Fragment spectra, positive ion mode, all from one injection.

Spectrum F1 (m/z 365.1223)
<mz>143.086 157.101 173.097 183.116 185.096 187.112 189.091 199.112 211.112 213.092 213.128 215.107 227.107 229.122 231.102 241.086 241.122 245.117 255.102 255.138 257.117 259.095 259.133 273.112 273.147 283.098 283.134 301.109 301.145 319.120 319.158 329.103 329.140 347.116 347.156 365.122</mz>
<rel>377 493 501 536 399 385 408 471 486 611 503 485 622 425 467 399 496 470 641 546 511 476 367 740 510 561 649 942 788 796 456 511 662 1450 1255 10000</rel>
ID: Best ion formula, uncertain: C18H21O8+. RT = 4.1 min.
Peaks:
  365.122: C18H21O8+ precursor
  329.103: C18H17O6+ loss of 2 H2O
  283.098: C17H15O4+ loss of CH6O4
  273.112: C16H17O4+ loss of C2H4O4
  259.133: C16H19O3+
  257.117: C16H17O3+
  255.102: C16H15O3+
  245.117: C15H17O3+
  241.122: C16H17O2+
  241.086: C15H13O3+
  231.102: C14H15O3+
  229.122: C15H17O2+
  227.107: C15H15O2+
  215.107: C14H15O2+
  213.128: C15H17O+
  213.092: C14H13O2+
  211.112: C15H15O+
  199.112: C14H15O+
  189.091: C12H13O2+
  187.112: C13H15O+
  185.096: C13H13O+
  183.116: C14H15+
  173.097: C12H13O+
  157.101: C12H13+
  143.086: C11H11+

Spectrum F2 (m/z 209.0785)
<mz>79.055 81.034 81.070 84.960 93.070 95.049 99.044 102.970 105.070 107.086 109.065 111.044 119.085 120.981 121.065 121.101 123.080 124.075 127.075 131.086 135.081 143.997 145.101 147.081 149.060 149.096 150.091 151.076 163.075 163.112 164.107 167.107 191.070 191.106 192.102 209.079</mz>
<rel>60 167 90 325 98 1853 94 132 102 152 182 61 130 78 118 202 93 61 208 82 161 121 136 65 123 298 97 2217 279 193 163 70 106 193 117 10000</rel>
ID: Best ion formula, uncertain: C9H14NaO4+. RT = 4.1 min.
Peaks:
  209.079: C9H14NaO4+ precursor
  151.076: C9H11O2+ loss of H3NaO2
  149.060: C9H9O2+ loss of H5NaO2
  135.081: C9H11O+ loss of H3NaO3
  127.075: C7H11O2+ loss of C2H3NaO2
  123.080: C8H11O+ loss of CH3NaO3
  121.065: C8H9O+ loss of CH5NaO3
  109.065: C7H9O+
  107.086: C8H11+
  105.070: C8H9+
  99.044: C5H7O2+
  95.049: C6H7O+
  93.070: C7H9+
  81.070: C6H9+
  81.034: C5H5O+

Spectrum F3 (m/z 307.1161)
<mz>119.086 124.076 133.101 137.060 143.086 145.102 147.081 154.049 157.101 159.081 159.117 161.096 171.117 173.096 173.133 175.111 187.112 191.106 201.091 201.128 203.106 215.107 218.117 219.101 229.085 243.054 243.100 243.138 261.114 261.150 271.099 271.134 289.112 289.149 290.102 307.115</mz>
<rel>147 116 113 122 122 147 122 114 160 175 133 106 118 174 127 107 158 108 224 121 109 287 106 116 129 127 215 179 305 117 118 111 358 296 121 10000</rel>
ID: Best ion formula, uncertain: C14H20NaO6+. RT = 4.1 min.
Peaks:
  307.115: C14H20NaO6+ precursor
  243.100: C13H16NaO3+ loss of CH2O2 + H2O
  215.107: C14H15O2+ loss of H5NaO4
  203.106: C13H15O2+
  201.091: C13H13O2+
  191.106: C12H15O2+
  187.112: C13H15O+
  175.111: C12H15O+
  173.096: C12H13O+
  171.117: C13H15+
  161.096: C11H13O+
  159.117: C12H15+
  159.081: C11H11O+
  157.101: C12H13+
  147.081: C10H11O+
  145.102: C11H13+
  143.086: C11H11+
  137.060: C8H9O2+
  133.101: C10H13+
  119.086: C9H11+

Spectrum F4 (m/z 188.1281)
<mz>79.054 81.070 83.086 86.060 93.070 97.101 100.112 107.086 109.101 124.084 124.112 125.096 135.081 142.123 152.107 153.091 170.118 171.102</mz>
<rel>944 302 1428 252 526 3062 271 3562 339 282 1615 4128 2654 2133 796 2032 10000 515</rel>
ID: Tentatively 9-amino-9-oxononanoic acid, NC(=O)CCCCCCCC(=O)O (C9H17NO3, [M+H]+). RT = 4.1 min.
Peaks:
  171.102: C9H15O3+ loss of NH3
  170.118: C9H16NO2+ loss of H2O
  153.091: C9H13O2+ loss of H2O + NH3
  152.107: C9H14NO+ loss of 2 H2O
  142.123: C8H16NO+ loss of CH2O2
  135.081: C9H11O+ loss of 2 H2O + NH3
  125.096: C8H13O+ loss of CH5NO2
  124.112: C8H14N+ loss of CH2O2 + H2O
  107.086: C8H11+ loss of CH7NO3
  97.101: C7H13+ loss of C2H5NO3
  93.070: C7H9+ loss of C2H9NO3
  83.086: C6H11+
  79.054: C6H7+
Ranked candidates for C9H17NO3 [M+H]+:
  9-amino-9-oxononanoic acid, NC(=O)CCCCCCCC(=O)O 53%
  8-amino-7-oxononanoic acid, CC(N)C(=O)CCCCCC(=O)O 7%
  8-amino-2-methyl-8-oxooctanoic acid, CC(CCCCCC(N)=O)C(=O)O 5%
  something else 35%

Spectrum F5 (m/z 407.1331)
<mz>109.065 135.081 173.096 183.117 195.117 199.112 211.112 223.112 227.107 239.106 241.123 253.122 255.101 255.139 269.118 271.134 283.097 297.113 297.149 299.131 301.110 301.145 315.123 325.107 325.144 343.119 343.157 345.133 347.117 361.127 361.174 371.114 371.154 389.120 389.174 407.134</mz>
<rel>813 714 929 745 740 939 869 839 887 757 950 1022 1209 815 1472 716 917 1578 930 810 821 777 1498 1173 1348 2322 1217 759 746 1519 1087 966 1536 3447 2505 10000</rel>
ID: Probably not a sample metabolite as such: calcium adduct ion, CaC18H27N2O4S+. RT = 4.1 min

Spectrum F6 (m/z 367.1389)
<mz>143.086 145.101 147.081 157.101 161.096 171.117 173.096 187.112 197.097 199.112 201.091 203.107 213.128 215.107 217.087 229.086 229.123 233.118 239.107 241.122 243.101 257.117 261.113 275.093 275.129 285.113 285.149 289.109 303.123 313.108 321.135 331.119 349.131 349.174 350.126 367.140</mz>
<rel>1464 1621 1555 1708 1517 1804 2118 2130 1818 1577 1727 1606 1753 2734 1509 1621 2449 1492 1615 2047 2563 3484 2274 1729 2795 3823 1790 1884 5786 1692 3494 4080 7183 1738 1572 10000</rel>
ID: Ion C18H23O8+, likely [M+H]+ of C18H22O8; structure open. RT = 4.1 min.
Peaks:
  367.140: C18H23O8+ precursor
  313.108: C18H17O5+ loss of 3 H2O
  303.123: C17H19O5+ loss of CH2O2 + H2O
  285.113: C17H17O4+ loss of CH6O4
  275.129: C16H19O4+ loss of C2H4O4
  275.093: C15H15O5+ loss of C3H8O3
  261.113: C15H17O4+
  257.117: C16H17O3+
  243.101: C15H15O3+
  241.122: C16H17O2+
  239.107: C16H15O2+
  233.118: C14H17O3+
  229.123: C15H17O2+
  229.086: C14H13O3+
  217.087: C13H13O3+
  215.107: C14H15O2+
  213.128: C15H17O+
  203.107: C13H15O2+
  201.091: C13H13O2+
  199.112: C14H15O+
  197.097: C14H13O+
  187.112: C13H15O+
  173.096: C12H13O+
  171.117: C13H15+
  161.096: C11H13O+
  157.101: C12H13+
  147.081: C10H11O+
  145.101: C11H13+
  143.086: C11H11+

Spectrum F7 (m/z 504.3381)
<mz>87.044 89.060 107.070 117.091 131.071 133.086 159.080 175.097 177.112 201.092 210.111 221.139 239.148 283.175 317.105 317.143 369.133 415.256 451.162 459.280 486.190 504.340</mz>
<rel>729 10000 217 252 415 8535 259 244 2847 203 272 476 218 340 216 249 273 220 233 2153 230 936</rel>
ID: Tentatively CCOCCOCCOCCOCCOCCOCCOCCOCCOCCOCCO (C22H46O11, [M+NH4]+). Likely class: Organooxygen compounds. RT = 4.1 min.
Peaks:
  504.340: C22H50NO11+ precursor
  459.280: C20H43O11+ loss of C2H7N
  221.139: C10H21O5+
  177.112: C8H17O4+
  133.086: C6H13O3+
  131.071: C6H11O3+
  89.060: C4H9O2+
  87.044: C4H7O2+
Ranked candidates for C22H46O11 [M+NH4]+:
  CCOCCOCCOCCOCCOCCOCCOCCOCCOCCOCCO 64%
  OCCOCCOCCOCCOCCCCOCCOCCOCCOCCOCCO 3%
  something else 33%

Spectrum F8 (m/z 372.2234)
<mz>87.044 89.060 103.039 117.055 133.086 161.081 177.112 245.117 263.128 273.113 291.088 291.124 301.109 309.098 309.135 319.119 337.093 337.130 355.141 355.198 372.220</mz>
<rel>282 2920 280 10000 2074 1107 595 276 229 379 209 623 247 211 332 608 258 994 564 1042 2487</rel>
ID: Tentatively COC(=O)COCCOCCOCCOCCOCCOCCO or a related isomer (C15H30O9, [M+NH4]+). Likely class: Carboxylic acids and derivatives. RT = 4.2 min.
Peaks:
  372.220: C15H34NO9+ precursor
  177.112: C8H17O4+
  161.081: C7H13O4+
  133.086: C6H13O3+
  117.055: C5H9O3+
  89.060: C4H9O2+
Ranked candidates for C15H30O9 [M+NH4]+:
  COC(=O)COCCOCCOCCOCCOCCOCCO 17%
  O=C(O)CCOCCOCCOCCOCCOCCOCCO 4%
  something else 79%

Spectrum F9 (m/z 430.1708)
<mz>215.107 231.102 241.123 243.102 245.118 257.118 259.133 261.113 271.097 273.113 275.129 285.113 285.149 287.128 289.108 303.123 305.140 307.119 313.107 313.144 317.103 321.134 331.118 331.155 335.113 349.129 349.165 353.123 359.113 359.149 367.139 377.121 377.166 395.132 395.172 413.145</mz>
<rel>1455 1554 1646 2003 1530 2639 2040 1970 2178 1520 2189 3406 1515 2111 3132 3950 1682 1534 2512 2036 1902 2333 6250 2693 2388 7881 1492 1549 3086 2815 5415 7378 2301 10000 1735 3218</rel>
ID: Ion C19H28NO10+, likely [M+NH4]+ of C19H24O10; structure open. RT = 4.2 min.
Peaks:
  413.145: C19H25O10+ loss of NH3
  367.139: C18H23O8+ loss of CH5NO2
  359.113: C19H19O7+ loss of H9NO3
  353.123: C17H21O8+ loss of C2H7NO2
  349.129: C18H21O7+ loss of CH7NO3
  335.113: C17H19O7+ loss of C2H9NO3
  331.118: C18H19O6+ loss of CH9NO4
  321.134: C17H21O6+
  317.103: C17H17O6+
  313.107: C18H17O5+
  303.123: C17H19O5+
  289.108: C16H17O5+
  287.128: C17H19O4+
  285.149: C18H21O3+
  285.113: C17H17O4+
  275.129: C16H19O4+
  273.113: C16H17O4+
  271.097: C16H15O4+
  261.113: C15H17O4+
  259.133: C16H19O3+
  257.118: C16H17O3+
  245.118: C15H17O3+
  241.123: C16H17O2+
  231.102: C14H15O3+
  215.107: C14H15O2+

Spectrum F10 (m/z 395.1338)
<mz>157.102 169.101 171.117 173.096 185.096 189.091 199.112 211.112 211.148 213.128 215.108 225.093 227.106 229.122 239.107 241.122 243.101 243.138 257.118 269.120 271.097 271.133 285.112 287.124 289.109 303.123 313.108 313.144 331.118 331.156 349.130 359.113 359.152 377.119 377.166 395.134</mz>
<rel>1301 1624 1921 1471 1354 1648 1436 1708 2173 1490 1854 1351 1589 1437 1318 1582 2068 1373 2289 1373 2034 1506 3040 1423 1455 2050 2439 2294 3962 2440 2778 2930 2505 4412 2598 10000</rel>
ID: Ion C19H23O9+, likely [M+H]+ of C19H22O9; structure open. This scan alone may not settle the call. RT = 4.2 min.
Peaks:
  395.134: C19H23O9+ precursor
  359.113: C19H19O7+ loss of 2 H2O
  331.118: C18H19O6+ loss of CH2O2 + H2O
  313.108: C18H17O5+ loss of CH6O4
  303.123: C17H19O5+ loss of C2H4O4
  285.112: C17H17O4+
  271.133: C17H19O3+
  271.097: C16H15O4+
  257.118: C16H17O3+
  243.138: C16H19O2+
  243.101: C15H15O3+
  241.122: C16H17O2+
  239.107: C16H15O2+
  229.122: C15H17O2+
  227.106: C15H15O2+
  215.108: C14H15O2+
  213.128: C15H17O+
  211.148: C16H19+
  211.112: C15H15O+
  199.112: C14H15O+
  189.091: C12H13O2+
  185.096: C13H13O+
  173.096: C12H13O+
  171.117: C13H15+
  169.101: C13H13+
  157.102: C12H13+

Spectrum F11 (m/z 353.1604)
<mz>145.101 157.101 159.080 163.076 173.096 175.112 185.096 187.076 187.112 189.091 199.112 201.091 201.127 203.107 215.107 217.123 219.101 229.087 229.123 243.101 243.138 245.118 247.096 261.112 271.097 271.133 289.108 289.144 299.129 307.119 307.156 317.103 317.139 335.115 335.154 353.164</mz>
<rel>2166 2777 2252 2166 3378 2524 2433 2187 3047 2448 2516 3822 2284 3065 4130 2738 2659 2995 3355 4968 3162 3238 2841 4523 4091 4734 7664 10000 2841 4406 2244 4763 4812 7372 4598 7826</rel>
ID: Losses from the precursor: 2 H2O to 317.139, C2H6O to 307.119, CH2O2 + H2O to 289.144, C6H12O6 to 173.096. Small ions: 159.080 C11H11O+, 157.101 C12H13+, 145.101 C11H13+. RT = 4.3 min

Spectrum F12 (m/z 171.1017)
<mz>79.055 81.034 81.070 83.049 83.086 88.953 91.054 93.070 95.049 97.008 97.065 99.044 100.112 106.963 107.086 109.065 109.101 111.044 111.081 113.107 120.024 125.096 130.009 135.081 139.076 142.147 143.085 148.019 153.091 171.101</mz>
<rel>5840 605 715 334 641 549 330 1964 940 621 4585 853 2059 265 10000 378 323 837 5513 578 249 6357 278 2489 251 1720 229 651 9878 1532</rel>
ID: Ion C9H15O3+, likely [M+H]+ of C9H14O3; structure open. RT = 4.3 min.
Peaks:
  171.101: C9H15O3+ precursor
  153.091: C9H13O2+ loss of H2O
  135.081: C9H11O+ loss of 2 H2O
  125.096: C8H13O+ loss of CH2O2
  111.081: C7H11O+ loss of C2H4O2
  111.044: C6H7O2+ loss of C3H8O
  107.086: C8H11+ loss of CH2O2 + H2O
  99.044: C5H7O2+ loss of C4H8O
  97.065: C6H9O+ loss of C3H6O2
  95.049: C6H7O+ loss of C3H8O2
  93.070: C7H9+ loss of C2H6O3
  83.086: C6H11+ loss of C3H4O3
  81.070: C6H9+ loss of C3H6O3
  81.034: C5H5O+ loss of C4H10O2
  79.055: C6H7+ loss of C3H8O3

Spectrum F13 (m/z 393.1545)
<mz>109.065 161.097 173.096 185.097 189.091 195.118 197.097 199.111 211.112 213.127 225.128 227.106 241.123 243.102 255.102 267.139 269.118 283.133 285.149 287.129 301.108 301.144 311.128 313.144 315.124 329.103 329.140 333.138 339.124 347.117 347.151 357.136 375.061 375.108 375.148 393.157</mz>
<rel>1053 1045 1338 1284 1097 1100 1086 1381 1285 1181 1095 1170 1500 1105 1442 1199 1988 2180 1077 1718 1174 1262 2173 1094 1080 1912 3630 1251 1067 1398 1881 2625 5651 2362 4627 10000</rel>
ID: Ion C20H25O8+, likely [M+H]+ of C20H24O8; structure open. RT = 4.4 min.
Peaks:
  393.157: C20H25O8+ precursor
  329.103: C18H17O6+ loss of C2H8O2
  313.144: C19H21O4+ loss of CH4O4
  311.128: C19H19O4+ loss of CH6O4
  301.144: C18H21O4+ loss of C2H4O4
  301.108: C17H17O5+ loss of C3H8O3
  287.129: C17H19O4+
  285.149: C18H21O3+
  283.133: C18H19O3+
  269.118: C17H17O3+
  267.139: C18H19O2+
  255.102: C16H15O3+
  243.102: C15H15O3+
  241.123: C16H17O2+
  227.106: C15H15O2+
  225.128: C16H17O+
  213.127: C15H17O+
  211.112: C15H15O+
  199.111: C14H15O+
  197.097: C14H13O+
  195.118: C15H15+
  189.091: C12H13O2+
  173.096: C12H13O+
  161.097: C11H13O+
  109.065: C7H9O+

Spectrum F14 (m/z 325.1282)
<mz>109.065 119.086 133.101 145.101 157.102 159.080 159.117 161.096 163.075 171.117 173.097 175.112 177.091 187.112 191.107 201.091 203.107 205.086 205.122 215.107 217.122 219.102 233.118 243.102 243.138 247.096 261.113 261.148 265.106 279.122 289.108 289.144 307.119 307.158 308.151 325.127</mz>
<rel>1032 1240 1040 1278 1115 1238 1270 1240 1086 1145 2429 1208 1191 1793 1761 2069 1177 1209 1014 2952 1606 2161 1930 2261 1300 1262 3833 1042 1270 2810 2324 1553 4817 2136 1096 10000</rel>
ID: Ion C16H21O7+, likely [M+H]+ of C16H20O7; structure open. RT = 4.4 min.
Peaks:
  325.127: C16H21O7+ precursor
  307.119: C16H19O6+ loss of H2O
  289.108: C16H17O5+ loss of 2 H2O
  279.122: C15H19O5+ loss of CH2O2
  261.113: C15H17O4+ loss of CH2O2 + H2O
  243.102: C15H15O3+ loss of CH6O4
  233.118: C14H17O3+ loss of C2H4O4
  219.102: C13H15O3+
  217.122: C14H17O2+
  215.107: C14H15O2+
  205.122: C13H17O2+
  205.086: C12H13O3+
  203.107: C13H15O2+
  201.091: C13H13O2+
  191.107: C12H15O2+
  187.112: C13H15O+
  177.091: C11H13O2+
  175.112: C12H15O+
  173.097: C12H13O+
  171.117: C13H15+
  163.075: C10H11O2+
  161.096: C11H13O+
  159.117: C12H15+
  159.080: C11H11O+
  157.102: C12H13+
  145.101: C11H13+
  133.101: C10H13+
  119.086: C9H11+
  109.065: C7H9O+

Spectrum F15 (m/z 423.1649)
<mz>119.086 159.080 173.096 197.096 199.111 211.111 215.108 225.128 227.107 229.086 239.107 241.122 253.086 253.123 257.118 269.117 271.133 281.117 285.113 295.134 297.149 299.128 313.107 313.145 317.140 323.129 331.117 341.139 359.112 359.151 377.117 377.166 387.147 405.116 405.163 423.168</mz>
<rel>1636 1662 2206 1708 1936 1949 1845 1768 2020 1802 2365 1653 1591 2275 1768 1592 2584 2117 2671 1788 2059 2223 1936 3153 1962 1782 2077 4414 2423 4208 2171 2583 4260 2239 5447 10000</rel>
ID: Best ion formula, uncertain: C21H27O9+. RT = 4.4 min.
Peaks:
  423.168: C21H27O9+ precursor
  359.112: C19H19O7+ loss of C2H8O2
  341.139: C20H21O5+ loss of CH6O4
  331.117: C18H19O6+ loss of C3H8O3
  323.129: C20H19O4+
  317.140: C18H21O5+
  313.145: C19H21O4+
  313.107: C18H17O5+
  299.128: C18H19O4+
  297.149: C19H21O3+
  295.134: C19H19O3+
  285.113: C17H17O4+
  281.117: C18H17O3+
  271.133: C17H19O3+
  269.117: C17H17O3+
  257.118: C16H17O3+
  253.123: C17H17O2+
  241.122: C16H17O2+
  239.107: C16H15O2+
  229.086: C14H13O3+
  227.107: C15H15O2+
  225.128: C16H17O+
  215.108: C14H15O2+
  211.111: C15H15O+
  199.111: C14H15O+
  197.096: C14H13O+
  173.096: C12H13O+
  159.080: C11H11O+
  119.086: C9H11+

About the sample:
Source given for the study: environmental samples
Acquired on: Q Exactive
Preparation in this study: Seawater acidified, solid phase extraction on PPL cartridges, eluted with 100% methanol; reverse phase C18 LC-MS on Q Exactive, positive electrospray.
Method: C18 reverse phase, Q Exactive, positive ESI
Extract: solid phase extraction (PPL), methanol
Material: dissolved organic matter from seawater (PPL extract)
Data set: Lab ETNP 2017 and 2018
